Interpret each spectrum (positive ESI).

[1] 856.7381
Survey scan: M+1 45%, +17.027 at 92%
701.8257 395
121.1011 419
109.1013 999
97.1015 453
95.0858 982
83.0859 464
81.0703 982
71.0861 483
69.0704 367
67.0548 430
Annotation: Best ion formula, uncertain: C54H98NO6+. RT = 19.2 min Collision energy 30.
Fragment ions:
- m/z 67.0548 C5H7+
- m/z 69.0704 C5H9+
- m/z 71.0861 C5H11+
- m/z 81.0703 C6H9+
- m/z 83.0859 C6H11+
- m/z 95.0858 C7H11+
- m/z 97.1015 C7H13+
- m/z 109.1013 C8H13+
- m/z 121.1011 C9H13+

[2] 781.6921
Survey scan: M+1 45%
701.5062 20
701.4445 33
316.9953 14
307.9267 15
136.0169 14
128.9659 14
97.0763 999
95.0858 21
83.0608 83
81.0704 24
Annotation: By mass alone: 97.0763 C5H9N2+, 83.0608 C4H7N2+. RT = 19.2 min Collision energy 30.

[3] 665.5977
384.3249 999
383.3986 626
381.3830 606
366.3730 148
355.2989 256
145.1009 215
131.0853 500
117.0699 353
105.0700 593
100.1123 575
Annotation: By mass alone: 145.1009 C11H13+, 131.0853 C10H11+, 117.0699 C9H9+, 105.0700 C8H9+, 100.1123 C6H14N+. The spectrum may be mixed. RT = 19.2 min Collision energy 30.

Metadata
Acquired on: Thermo Q Exactive HF-X Orbitrap
Preparation in this study: Plasma fractionated by FPLC (Superose 6); lipids extracted with MTBE/methanol/water with SPLASH internal standard; reversed-phase C30 LC-MS, Q Exactive HF-X, polarity switching, 200-1400 m/z.
Run type: pooled QC
Method: reversed phase C30, polarity switching
Sample: material: Blood (plasma); chromatography: Reversed phase; Thermo Accucore C30 (150 x 2.1 mm, 2.6 µm); sec fraction: QC Pool
Dataset: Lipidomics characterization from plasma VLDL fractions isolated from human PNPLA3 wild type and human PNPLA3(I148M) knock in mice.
